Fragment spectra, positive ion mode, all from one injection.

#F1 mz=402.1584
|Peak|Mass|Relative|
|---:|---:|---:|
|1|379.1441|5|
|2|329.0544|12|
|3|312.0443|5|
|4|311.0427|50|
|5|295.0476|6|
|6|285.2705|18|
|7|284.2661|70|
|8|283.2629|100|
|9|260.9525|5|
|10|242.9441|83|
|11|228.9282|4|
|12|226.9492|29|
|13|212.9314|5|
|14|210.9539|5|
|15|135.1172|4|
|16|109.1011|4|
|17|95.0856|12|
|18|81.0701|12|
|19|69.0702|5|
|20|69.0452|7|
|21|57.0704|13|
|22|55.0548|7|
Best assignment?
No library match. No confident formula. Low-mass fragments fit 95.0856 C7H11+, 81.0701 C6H9+, 69.0452 C3H5N2+, 57.0704 C4H9+, 55.0548 C4H7+. Eluted at 2.4 min.

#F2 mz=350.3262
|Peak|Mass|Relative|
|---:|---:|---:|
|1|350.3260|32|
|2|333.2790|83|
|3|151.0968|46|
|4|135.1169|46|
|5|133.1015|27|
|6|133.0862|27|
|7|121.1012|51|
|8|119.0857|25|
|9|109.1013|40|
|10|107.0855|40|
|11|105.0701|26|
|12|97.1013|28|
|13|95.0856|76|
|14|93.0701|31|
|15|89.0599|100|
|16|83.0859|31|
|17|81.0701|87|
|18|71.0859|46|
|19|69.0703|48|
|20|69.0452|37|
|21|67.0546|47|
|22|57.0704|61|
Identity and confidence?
Tentatively 2-[2-(2-tridecoxyethoxy)ethoxy]ethanol, CCCCCCCCCCCCCOCCOCCOCCO or a related isomer (C19H40O4, [M+NH4]+). Confidence 0.51. Eluted at 2.4 min.
Peak assignments: 350.3260 = precursor; 151.0968 = C6H15O4+ (loss of C13H29N); 135.1169 = C10H15+; 133.1015 = C10H13+; 121.1012 = C9H13+; 119.0857 = C9H11+; 109.1013 = C8H13+; 107.0855 = C8H11+; 105.0701 = C8H9+; 97.1013 = C7H13+; 95.0856 = C7H11+; 93.0701 = C7H9+; 83.0859 = C6H11+; 81.0701 = C6H9+; 71.0859 = C5H11+; 69.0703 = C5H9+; 67.0546 = C5H7+; 57.0704 = C4H9+
Structure candidates for C19H40O4 [M+NH4]+, most likely first: 2-[2-(2-tridecoxyethoxy)ethoxy]ethanol, CCCCCCCCCCCCCOCCOCCOCCO: 31%; 2-[2-(2-tridecan-2-yloxyethoxy)ethoxy]ethanol, CCCCCCCCCCCC(C)OCCOCCOCCO: 5%; other: 64%

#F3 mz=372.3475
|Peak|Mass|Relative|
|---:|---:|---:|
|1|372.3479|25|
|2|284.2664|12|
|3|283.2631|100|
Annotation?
[M]+ of C22H46NO3; probably 2-hexadecanoyloxyethyl-(2-hydroxyethyl)-dimethylazanium, CCCCCCCCCCCCCCCC(=O)OCC[N+](C)(C)CCO or a near isomer. Confidence 0.81. Eluted at 2.4 min.
Peak assignments: 372.3479 = precursor; 283.2631 = C18H35O2+ (loss of C4H11NO)
Structure candidates for C22H46NO3 [M]+, most likely first: 2-hexadecanoyloxyethyl-(2-hydroxyethyl)-dimethylazanium, CCCCCCCCCCCCCCCC(=O)OCC[N+](C)(C)CCO: 81%; other: 19%

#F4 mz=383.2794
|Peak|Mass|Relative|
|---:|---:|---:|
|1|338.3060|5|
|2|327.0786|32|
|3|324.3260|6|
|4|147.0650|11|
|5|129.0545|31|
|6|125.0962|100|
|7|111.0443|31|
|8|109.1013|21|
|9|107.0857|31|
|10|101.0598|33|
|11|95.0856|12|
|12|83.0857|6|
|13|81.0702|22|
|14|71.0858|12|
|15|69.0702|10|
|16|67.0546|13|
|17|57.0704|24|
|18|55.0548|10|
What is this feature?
C22H39O5+; most likely C22H38O5 as [M+H]+. No structure assigned. Confidence 0.84. Eluted at 2.4 min.
Peak assignments: 147.0650 = C6H11O4+; 129.0545 = C6H9O3+; 125.0962 = C8H13O+; 111.0443 = C6H7O2+; 109.1013 = C8H13+; 107.0857 = C8H11+; 101.0598 = C5H9O2+; 95.0856 = C7H11+; 83.0857 = C6H11+; 81.0702 = C6H9+; 71.0858 = C5H11+; 69.0702 = C5H9+; 67.0546 = C5H7+; 57.0704 = C4H9+; 55.0548 = C4H7+

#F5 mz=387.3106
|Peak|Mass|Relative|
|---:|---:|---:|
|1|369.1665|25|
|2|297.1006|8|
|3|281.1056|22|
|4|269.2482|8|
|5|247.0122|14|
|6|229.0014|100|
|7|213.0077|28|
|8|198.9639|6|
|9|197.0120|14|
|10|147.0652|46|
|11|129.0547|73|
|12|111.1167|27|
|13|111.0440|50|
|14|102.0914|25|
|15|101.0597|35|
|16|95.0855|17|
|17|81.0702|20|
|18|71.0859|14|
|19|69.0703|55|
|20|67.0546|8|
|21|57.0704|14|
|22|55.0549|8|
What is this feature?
C22H43O5+; most likely C22H42O5 as [M+H]+. No structure assigned. Confidence 0.80. Eluted at 2.4 min.
Peak assignments: 269.2482 = C17H33O2+ (loss of C5H10O3); 147.0652 = C6H11O4+; 129.0547 = C6H9O3+; 111.1167 = C8H15+; 111.0440 = C6H7O2+; 101.0597 = C5H9O2+; 95.0855 = C7H11+; 81.0702 = C6H9+; 71.0859 = C5H11+; 69.0703 = C5H9+; 67.0546 = C5H7+; 57.0704 = C4H9+; 55.0549 = C4H7+

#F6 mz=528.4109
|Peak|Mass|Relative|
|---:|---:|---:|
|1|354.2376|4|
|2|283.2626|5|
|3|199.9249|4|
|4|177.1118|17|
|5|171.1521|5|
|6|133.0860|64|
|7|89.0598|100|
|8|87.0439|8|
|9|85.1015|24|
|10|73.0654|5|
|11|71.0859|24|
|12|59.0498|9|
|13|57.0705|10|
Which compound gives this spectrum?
Tentatively CCCCCCCCCCOCCOCCOCCOCCOCCOCCOCCOCCO or a related isomer (C26H54O9, [M+NH4]+). Likely class: Organooxygen compounds. Confidence 0.70. Eluted at 2.4 min.
Peak assignments: 283.2626 = C18H35O2+; 177.1118 = C8H17O4+; 133.0860 = C6H13O3+; 89.0598 = C4H9O2+; 87.0439 = C4H7O2+; 85.1015 = C6H13+; 73.0654 = C4H9O+; 71.0859 = C5H11+; 59.0498 = C3H7O+; 57.0705 = C4H9+
Structure candidates for C26H54O9 [M+NH4]+, most likely first: CCCCCCCCCCOCCOCCOCCOCCOCCOCCOCCOCCO: 70%; other: 30%

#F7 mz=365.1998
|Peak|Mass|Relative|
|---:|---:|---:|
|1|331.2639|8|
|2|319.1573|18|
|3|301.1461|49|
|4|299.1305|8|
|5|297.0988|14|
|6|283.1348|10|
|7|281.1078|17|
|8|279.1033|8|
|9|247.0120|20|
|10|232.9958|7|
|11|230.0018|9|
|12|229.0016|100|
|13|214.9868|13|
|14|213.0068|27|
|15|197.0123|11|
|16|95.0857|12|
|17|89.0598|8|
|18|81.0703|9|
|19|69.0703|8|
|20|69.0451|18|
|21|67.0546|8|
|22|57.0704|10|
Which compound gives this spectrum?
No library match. No confident formula. Precursor loses C2H6O to 319.1573. Low-mass fragments fit 95.0857 C7H11+, 89.0598 C4H9O2+, 81.0703 C6H9+, 69.0703 C5H9+, 69.0451 C3H5N2+, 67.0546 C5H7+, 57.0704 C4H9+. Eluted at 2.4 min.

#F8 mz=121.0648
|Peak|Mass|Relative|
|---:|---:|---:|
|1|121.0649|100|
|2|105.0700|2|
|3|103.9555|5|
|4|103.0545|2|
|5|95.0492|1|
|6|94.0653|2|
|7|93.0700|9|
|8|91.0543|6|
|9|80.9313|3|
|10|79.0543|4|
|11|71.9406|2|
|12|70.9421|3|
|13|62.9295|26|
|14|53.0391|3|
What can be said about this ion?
Tentative composition C8H9O+. The call may need more than this one scan. Eluted at 2.4 min.

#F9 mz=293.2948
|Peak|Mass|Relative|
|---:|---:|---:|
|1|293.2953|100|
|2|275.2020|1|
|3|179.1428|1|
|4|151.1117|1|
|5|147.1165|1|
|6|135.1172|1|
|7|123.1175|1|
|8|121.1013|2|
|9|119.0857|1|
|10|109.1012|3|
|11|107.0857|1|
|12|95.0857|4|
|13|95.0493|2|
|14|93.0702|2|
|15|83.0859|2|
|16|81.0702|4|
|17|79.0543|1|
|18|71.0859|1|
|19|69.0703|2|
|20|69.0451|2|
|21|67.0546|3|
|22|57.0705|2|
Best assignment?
Tentative composition C19H37N2+. Confidence 0.61. Eluted at 2.4 min.
Peak assignments: 293.2953 = precursor; 147.1165 = C11H15+ (loss of C8H22N2); 135.1172 = C10H15+ (loss of C9H22N2); 123.1175 = C9H15+ (loss of C10H22N2); 121.1013 = C9H13+ (loss of C10H24N2); 119.0857 = C9H11+ (loss of C10H26N2); 109.1012 = C8H13+ (loss of C11H24N2); 107.0857 = C8H11+ (loss of C11H26N2); 95.0857 = C7H11+ (loss of C12H26N2); 93.0702 = C7H9+; 83.0859 = C6H11+; 81.0702 = C6H9+; 79.0543 = C6H7+; 71.0859 = C5H11+; 69.0703 = C5H9+; 69.0451 = C3H5N2+; 67.0546 = C5H7+; 57.0705 = C4H9+

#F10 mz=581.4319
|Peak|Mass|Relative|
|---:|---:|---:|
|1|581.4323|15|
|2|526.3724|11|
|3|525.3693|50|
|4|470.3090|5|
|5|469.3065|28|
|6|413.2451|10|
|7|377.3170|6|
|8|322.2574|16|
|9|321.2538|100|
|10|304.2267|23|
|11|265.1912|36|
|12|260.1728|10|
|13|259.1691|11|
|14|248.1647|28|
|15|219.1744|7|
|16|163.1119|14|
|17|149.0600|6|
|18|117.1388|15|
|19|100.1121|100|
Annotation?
Likely CC(C)(C)c1cc(CCC(=O)NCCCCCCNC(=O)CCc2cc(C(C)(C)C)c(O)c(C(C)(C)C)c2)ccc1O (C36H56N2O4, [M+H]+). Confidence 0.71. Eluted at 2.5 min.
Peak assignments: 581.4323 = precursor; 525.3693 = C32H49N2O4+ (loss of C4H8); 469.3065 = C28H41N2O4+ (loss of C8H16); 413.2451 = C24H33N2O4+ (loss of C12H24); 377.3170 = C23H41N2O2+ (piece *NCCCCCCNC(=O)CCc1cc(C(C)(C)C)c(O)c(C(C)(C)C)c1); 321.2538 = C19H33N2O2+ (piece *NCCCCCCNC(=O)CCc1ccc(O)c(C(C)(C)C)c1); 304.2267 = C19H30NO2+; 265.1912 = C15H25N2O2+; 259.1691 = C17H23O2+; 248.1647 = C15H22NO2+ (piece *CCNC(=O)CCc1ccc(O)c(C(C)(C)C)c1); 219.1744 = C15H23O+ (piece *Cc1cc(C(C)(C)C)c(O)c(C(C)(C)C)c1); 163.1119 = C11H15O+ (piece *Cc1ccc(O)c(C(C)(C)C)c1); 149.0600 = C9H9O2+; 117.1388 = C6H17N2+; 100.1121 = C6H14N+
Structure candidates for C36H56N2O4 [M+H]+, most likely first: CC(C)(C)c1cc(CCC(=O)NCCCCCCNC(=O)CCc2cc(C(C)(C)C)c(O)c(C(C)(C)C)c2)ccc1O: 71%; other: 29%

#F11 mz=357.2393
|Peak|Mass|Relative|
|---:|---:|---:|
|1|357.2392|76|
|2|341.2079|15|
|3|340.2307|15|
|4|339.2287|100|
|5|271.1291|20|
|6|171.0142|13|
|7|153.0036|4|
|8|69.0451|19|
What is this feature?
Tentative composition C18H38KO4+. Another ion of the same compound would help confirm this. Confidence 0.53. Eluted at 2.5 min.
Peak assignments: 357.2392 = precursor; 341.2079 = C17H34KO4+ (loss of CH4); 339.2287 = C18H36KO3+ (loss of H2O)

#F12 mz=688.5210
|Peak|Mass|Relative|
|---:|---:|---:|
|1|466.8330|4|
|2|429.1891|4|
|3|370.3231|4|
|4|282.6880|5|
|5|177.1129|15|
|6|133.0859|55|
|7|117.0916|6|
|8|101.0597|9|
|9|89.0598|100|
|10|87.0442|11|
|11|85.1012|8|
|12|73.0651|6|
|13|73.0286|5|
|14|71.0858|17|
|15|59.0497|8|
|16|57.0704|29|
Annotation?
Tentatively CCCCCCCCCCCCOCCOCCOCCOCCOCCOCCOCCOCCOCCOCCOCCO or a related isomer (C34H70O12, [M+NH4]+). Confidence 0.56. Eluted at 2.5 min.
Peak assignments: 177.1129 = C8H17O4+; 133.0859 = C6H13O3+; 117.0916 = C6H13O2+; 101.0597 = C5H9O2+; 89.0598 = C4H9O2+; 87.0442 = C4H7O2+; 85.1012 = C6H13+; 73.0651 = C4H9O+; 73.0286 = C3H5O2+; 71.0858 = C5H11+; 59.0497 = C3H7O+; 57.0704 = C4H9+
Structure candidates for C34H70O12 [M+NH4]+, most likely first: CCCCCCCCCCCCOCCOCCOCCOCCOCCOCCOCCOCCOCCOCCOCCO: 56%; other: 44%

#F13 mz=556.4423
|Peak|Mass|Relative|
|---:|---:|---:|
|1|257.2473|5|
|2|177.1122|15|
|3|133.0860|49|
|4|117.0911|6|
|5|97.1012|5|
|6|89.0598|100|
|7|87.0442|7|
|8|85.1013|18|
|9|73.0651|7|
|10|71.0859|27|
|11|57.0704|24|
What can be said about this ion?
Tentatively Octaethylene glycol monododecyl ether, CCCCCCCCCCCCOCCOCCOCCOCCOCCOCCOCCOCCO or a related isomer (C28H58O9, [M+NH4]+). Likely class: Organooxygen compounds. Confidence 0.53. Eluted at 2.5 min.
Peak assignments: 257.2473 = C16H33O2+; 177.1122 = C8H17O4+; 133.0860 = C6H13O3+; 117.0911 = C6H13O2+; 97.1012 = C7H13+; 89.0598 = C4H9O2+; 87.0442 = C4H7O2+; 85.1013 = C6H13+; 73.0651 = C4H9O+; 71.0859 = C5H11+; 57.0704 = C4H9+
Structure candidates for C28H58O9 [M+NH4]+, most likely first: Octaethylene glycol monododecyl ether, CCCCCCCCCCCCOCCOCCOCCOCCOCCOCCOCCOCCO: 43%; other: 57%

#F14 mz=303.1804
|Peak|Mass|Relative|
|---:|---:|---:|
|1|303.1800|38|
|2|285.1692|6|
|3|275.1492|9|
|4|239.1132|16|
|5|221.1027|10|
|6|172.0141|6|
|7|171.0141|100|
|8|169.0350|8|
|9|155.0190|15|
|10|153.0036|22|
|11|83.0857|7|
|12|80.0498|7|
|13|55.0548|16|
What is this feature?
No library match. No confident formula. Low-mass fragments fit 83.0857 C6H11+, 80.0498 C5H6N+, 55.0548 C4H7+. Eluted at 2.5 min.

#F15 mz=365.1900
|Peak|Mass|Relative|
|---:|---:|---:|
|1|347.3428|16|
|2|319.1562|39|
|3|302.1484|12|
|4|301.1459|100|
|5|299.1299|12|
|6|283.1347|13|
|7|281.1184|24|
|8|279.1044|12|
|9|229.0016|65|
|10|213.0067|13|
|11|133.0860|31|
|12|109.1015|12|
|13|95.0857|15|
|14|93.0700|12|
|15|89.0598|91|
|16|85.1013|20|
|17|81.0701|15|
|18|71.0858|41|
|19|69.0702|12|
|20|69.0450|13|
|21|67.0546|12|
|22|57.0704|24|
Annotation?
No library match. No confident formula. Low-mass fragments fit 133.0860 C6H13O3+, 109.1015 C8H13+, 95.0857 C7H11+, 93.0700 C7H9+, 89.0598 C4H9O2+, 85.1013 C6H13+, 81.0701 C6H9+, 71.0858 C5H11+, 69.0702 C5H9+, 69.0450 C3H5N2+, 67.0546 C5H7+, 57.0704 C4H9+. Often a marker: 133.0860 (polyethylene glycol unit), 89.0598 (polyethylene glycol unit); isomers are possible. Eluted at 2.5 min.

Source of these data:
MS platform: Q Exactive
This injection: run type: blank
Title: ABX 3D Mouse Plates 22-28
Accession: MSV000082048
